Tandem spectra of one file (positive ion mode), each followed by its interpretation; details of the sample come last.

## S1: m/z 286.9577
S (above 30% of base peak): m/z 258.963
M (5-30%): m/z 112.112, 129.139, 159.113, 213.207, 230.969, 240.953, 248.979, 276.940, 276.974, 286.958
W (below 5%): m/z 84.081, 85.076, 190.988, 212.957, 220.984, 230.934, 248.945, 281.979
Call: Reads as inorganic or metal-containing ion. RT 1.0 min.

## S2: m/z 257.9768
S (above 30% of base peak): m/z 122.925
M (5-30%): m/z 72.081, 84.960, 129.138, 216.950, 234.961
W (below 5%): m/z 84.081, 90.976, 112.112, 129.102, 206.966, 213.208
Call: Reads as inorganic or metal-containing ion. RT 1.0 min.

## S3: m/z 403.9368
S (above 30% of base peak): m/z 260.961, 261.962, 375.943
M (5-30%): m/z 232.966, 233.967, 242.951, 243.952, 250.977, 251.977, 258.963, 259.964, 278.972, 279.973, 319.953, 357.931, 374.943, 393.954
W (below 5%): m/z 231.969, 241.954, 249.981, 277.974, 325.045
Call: Reads as inorganic or metal-containing ion. RT 1.0 min.

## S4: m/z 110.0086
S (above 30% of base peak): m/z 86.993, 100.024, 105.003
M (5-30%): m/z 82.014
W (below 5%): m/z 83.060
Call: Reads as magnesium adduct ion (MgC3H4NO2+). RT 1.1 min.

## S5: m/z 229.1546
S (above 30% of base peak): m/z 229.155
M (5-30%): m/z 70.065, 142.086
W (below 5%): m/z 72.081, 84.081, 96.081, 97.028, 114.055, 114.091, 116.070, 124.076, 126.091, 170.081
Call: [M]+ of C11H21N2O3; best candidate, uncertain: Tmap, CC(C(=O)N1CCCC1C(=O)[O-])[N+](C)(C)C. Likely class: Carboxylic acids and derivatives. RT 1.2 min.
Possible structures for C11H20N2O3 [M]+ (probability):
Tmap, CC(C(=O)N1CCCC1C(=O)[O-])[N+](C)(C)C, p=69%
something else, p=31%
Peaks:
229.155 = C11H21N2O3+ precursor
170.081 = C8H12NO3+ (C3H9N lost)
142.086 = C7H12NO2+ (C4H9NO lost)
124.076 = C7H10NO+ (C4H11NO2 lost)
114.091 = C6H12NO+ (C5H9NO2 lost)
114.055 = C5H8NO2+ (C6H13NO lost)
70.065 = C4H8N+ (C7H13NO3 lost)

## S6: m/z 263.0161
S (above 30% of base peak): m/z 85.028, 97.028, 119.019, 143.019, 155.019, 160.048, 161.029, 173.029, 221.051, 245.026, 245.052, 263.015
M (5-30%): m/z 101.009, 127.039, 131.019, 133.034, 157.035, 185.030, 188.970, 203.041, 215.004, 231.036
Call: By mass alone: 127.039 C6H7O3+, 97.028 C5H5O2+, 85.028 C4H5O2+. No confident formula. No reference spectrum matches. RT 1.4 min.

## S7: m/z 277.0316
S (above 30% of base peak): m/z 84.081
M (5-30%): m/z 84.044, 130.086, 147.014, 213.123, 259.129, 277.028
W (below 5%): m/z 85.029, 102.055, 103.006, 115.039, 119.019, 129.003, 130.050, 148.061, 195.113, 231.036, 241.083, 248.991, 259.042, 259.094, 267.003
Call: By mass alone: 84.044 C4H6NO+. No confident formula. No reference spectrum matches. RT 1.4 min.

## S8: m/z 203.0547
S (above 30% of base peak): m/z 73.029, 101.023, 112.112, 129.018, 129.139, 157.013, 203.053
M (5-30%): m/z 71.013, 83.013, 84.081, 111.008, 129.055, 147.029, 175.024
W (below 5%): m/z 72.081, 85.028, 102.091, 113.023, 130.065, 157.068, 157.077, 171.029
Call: Losses from the precursor: C2H4 to 175.024, C2H6O to 157.013, C2H2O3 to 129.055, C5H8O4 to 71.013. By mass alone: 157.013 C6H5O5+, 129.055 C6H9O3+, 111.008 C5H3O3+, 101.023 C4H5O3+, 83.013 C4H3O2+, 73.029 C3H5O2+, 71.013 C3H3O2+. No confident formula. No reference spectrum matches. RT 1.5 min.

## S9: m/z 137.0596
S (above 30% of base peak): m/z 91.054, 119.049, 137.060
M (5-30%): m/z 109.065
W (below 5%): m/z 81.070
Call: [M+H]+ of C8H8O2; best candidate, uncertain: Phenylacetic acid, O=C(O)Cc1ccccc1. RT 1.5 min.
Possible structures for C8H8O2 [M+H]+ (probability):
Phenylacetic acid, O=C(O)Cc1ccccc1, p=69%
2'-Hydroxyacetophenone, CC(=O)c1ccccc1O, p=5%
3,4-Dihydroxystyrene, C=Cc1ccc(O)c(O)c1, p=4%
something else, p=22%
Peaks:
137.060 = C8H9O2+ precursor
119.049 = C8H7O+ (H2O lost)
109.065 = C7H9O+ (CO lost)
91.054 = C7H7+ (CH2O2 lost)

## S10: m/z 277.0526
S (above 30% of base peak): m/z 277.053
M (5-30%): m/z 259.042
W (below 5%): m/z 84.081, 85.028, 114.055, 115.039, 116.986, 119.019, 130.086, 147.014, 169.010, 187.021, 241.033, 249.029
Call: Losses from the precursor: H2O to 259.042. By mass alone: 115.039 C5H7O3+. No confident formula. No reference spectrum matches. RT 1.5 min.

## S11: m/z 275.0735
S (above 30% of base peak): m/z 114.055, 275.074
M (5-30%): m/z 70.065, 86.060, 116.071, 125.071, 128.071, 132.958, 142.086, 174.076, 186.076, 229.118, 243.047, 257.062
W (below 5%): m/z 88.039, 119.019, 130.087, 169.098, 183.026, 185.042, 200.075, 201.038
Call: Losses from the precursor: CH4O to 243.047. By mass alone: 128.071 C6H10NO2+, 125.071 C6H9N2O+, 116.071 C5H10NO2+, 114.055 C5H8NO2+, 88.039 C3H6NO2+, 86.060 C4H8NO+, 70.065 C4H8N+. Formula candidates: C7H11N6O6+ 0.10. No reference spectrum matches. RT 1.6 min.

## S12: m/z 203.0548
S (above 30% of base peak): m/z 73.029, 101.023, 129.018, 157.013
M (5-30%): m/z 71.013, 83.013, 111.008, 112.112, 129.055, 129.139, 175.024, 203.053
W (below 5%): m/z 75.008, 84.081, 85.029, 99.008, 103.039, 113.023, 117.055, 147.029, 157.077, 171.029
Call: Tentative composition C8H11O6+. Another ion of the same compound would help confirm this. RT 1.6 min.
Peaks:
203.053 = C8H11O6+ precursor
175.024 = C6H7O6+ (C2H4 lost)
157.013 = C6H5O5+ (C2H6O lost)
129.055 = C6H9O3+ (C2H2O3 lost)
129.018 = C5H5O4+ (C3H6O2 lost)
111.008 = C5H3O3+ (C3H8O3 lost)
101.023 = C4H5O3+ (C4H6O3 lost)
83.013 = C4H3O2+ (C4H8O4 lost)
73.029 = C3H5O2+ (C5H6O4 lost)
71.013 = C3H3O2+ (C5H8O4 lost)

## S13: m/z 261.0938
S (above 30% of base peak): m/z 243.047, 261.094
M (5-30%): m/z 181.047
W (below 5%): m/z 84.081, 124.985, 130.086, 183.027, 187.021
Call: Tentative composition C9H18NaO7+. Another ion of the same compound would help confirm this. RT 1.7 min.

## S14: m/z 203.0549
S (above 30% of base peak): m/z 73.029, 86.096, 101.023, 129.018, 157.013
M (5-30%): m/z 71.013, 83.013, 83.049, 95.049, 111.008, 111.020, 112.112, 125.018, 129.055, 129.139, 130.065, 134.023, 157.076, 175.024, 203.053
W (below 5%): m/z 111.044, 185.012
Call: Losses from the precursor: C2H4 to 175.024, C2H6O to 157.013, C2H2O3 to 129.055, C5H8O4 to 71.013. By mass alone: 157.013 C6H5O5+, 129.055 C6H9O3+, 111.008 C5H3O3+, 101.023 C4H5O3+, 95.049 C6H7O+, 83.049 C5H7O+, 83.013 C4H3O2+, 73.029 C3H5O2+, 71.013 C3H3O2+. No confident formula. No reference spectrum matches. RT 1.8 min.

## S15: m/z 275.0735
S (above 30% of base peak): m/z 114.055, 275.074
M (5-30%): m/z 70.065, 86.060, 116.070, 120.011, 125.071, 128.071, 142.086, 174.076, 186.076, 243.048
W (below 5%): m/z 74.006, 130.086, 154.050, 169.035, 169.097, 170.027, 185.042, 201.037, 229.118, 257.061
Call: Losses from the precursor: CH4O to 243.048. By mass alone: 154.050 C7H8NO3+, 128.071 C6H10NO2+, 125.071 C6H9N2O+, 116.070 C5H10NO2+, 114.055 C5H8NO2+, 86.060 C4H8NO+, 70.065 C4H8N+. Formula candidates: C7H11N6O6+ 0.10. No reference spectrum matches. RT 1.8 min.

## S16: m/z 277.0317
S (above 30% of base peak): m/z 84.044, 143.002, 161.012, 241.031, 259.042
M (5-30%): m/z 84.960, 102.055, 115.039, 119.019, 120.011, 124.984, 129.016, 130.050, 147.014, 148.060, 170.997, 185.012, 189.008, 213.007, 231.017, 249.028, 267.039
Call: By mass alone: 130.050 C5H8NO3+, 115.039 C5H7O3+, 102.055 C4H8NO2+, 84.044 C4H6NO+. No confident formula. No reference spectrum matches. RT 1.9 min.

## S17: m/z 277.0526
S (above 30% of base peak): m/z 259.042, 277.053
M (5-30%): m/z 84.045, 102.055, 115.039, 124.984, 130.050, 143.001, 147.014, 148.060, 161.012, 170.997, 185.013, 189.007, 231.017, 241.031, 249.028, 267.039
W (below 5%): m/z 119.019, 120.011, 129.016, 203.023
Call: Likely formula C8H14O9 ([M+Na]+, ion C8H14NaO9+). RT 1.9 min.

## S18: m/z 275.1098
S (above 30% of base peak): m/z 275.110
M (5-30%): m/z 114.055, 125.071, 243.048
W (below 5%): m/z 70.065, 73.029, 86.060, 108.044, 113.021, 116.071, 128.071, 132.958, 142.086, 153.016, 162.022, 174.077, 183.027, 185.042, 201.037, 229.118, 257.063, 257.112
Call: Reads as metal adduct ion. RT 1.9 min.

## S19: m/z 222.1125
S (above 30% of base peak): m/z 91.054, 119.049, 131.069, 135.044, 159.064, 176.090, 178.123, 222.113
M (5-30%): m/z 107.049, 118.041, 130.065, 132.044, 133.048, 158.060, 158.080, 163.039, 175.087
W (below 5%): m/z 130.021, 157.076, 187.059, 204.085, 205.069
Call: Ion formula C12H16NO3+; adduct and structure open. This scan alone may not settle the call. RT 1.9 min.
Peaks:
222.113 = C12H16NO3+ precursor
178.123 = C11H16NO+ (CO2 lost)
163.039 = C9H7O3+ (C3H9N lost)
158.060 = C10H8NO+ (C2H8O2 lost)
135.044 = C8H7O2+ (C4H9NO lost)
132.044 = C8H6NO+ (C4H10O2 lost)
130.065 = C9H8N+ (C3H8O3 lost)
119.049 = C8H7O+ (C4H9NO2 lost)
118.041 = C8H6O+•
107.049 = C7H7O+ (C5H9NO2 lost)
91.054 = C7H7+ (C5H9NO3 lost)

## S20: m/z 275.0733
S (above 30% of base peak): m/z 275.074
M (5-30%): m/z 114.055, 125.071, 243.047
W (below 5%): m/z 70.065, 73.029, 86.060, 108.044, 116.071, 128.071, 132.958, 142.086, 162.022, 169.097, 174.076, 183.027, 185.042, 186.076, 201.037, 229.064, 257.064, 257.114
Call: Likely formula C9H16O8 ([M+Na]+, ion C9H16NaO8+). This scan alone may not settle the call. RT 1.9 min.
Peaks:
275.074 = C9H16NaO8+ precursor
257.064 = C9H14NaO7+ (H2O lost)
243.047 = C8H12NaO7+ (CH4O lost)
201.037 = C6H10NaO6+ (C3H6O2 lost)
185.042 = C6H10NaO5+ (C3H6O3 lost)
183.027 = C6H8NaO5+ (C3H8O3 lost)
73.029 = C3H5O2+

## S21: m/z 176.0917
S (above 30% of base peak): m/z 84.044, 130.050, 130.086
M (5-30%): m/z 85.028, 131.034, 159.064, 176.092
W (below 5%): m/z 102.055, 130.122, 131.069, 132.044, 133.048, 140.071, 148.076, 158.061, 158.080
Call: Likely Poly(gamma-ethyl L-glutamate), CCOC(=O)CCC(N)C(=O)O (C7H13NO4, [M+H]+). Likely class: Carboxylic acids and derivatives. RT 2.0 min.
Possible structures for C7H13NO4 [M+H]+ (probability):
Poly(gamma-ethyl L-glutamate), CCOC(=O)CCC(N)C(=O)O, p=77%
something else, p=23%
Peaks:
176.092 = C7H14NO4+ precursor
131.034 = C5H7O4+ (C2H7N lost)
130.086 = C6H12NO2+ (CH2O2 lost)
130.050 = C5H8NO3+ (C2H6O lost)
85.028 = C4H5O2+ (C3H9NO2 lost)
84.044 = C4H6NO+ (C3H8O3 lost)

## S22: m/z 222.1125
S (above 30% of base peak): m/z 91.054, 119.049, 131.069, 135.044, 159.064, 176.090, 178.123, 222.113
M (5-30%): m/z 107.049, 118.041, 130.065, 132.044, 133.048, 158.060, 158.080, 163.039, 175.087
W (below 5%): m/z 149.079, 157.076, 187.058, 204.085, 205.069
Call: Ion formula C12H16NO3+; adduct and structure open. This scan alone may not settle the call. RT 2.1 min.
Peaks:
222.113 = C12H16NO3+ precursor
178.123 = C11H16NO+ (CO2 lost)
163.039 = C9H7O3+ (C3H9N lost)
158.060 = C10H8NO+ (C2H8O2 lost)
135.044 = C8H7O2+ (C4H9NO lost)
132.044 = C8H6NO+ (C4H10O2 lost)
130.065 = C9H8N+ (C3H8O3 lost)
119.049 = C8H7O+ (C4H9NO2 lost)
118.041 = C8H6O+•
107.049 = C7H7O+ (C5H9NO2 lost)
91.054 = C7H7+ (C5H9NO3 lost)

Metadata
Species: Solanum lycopersicum
MS platform: Q Exactive
Preparation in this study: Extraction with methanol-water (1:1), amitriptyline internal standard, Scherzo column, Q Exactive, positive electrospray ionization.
Time: 3 days post planting
Material: Seedling
Extract: methanol-water (1:1)
Method: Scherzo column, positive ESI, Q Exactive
Dataset: Tomato Endophyte Positive Mode
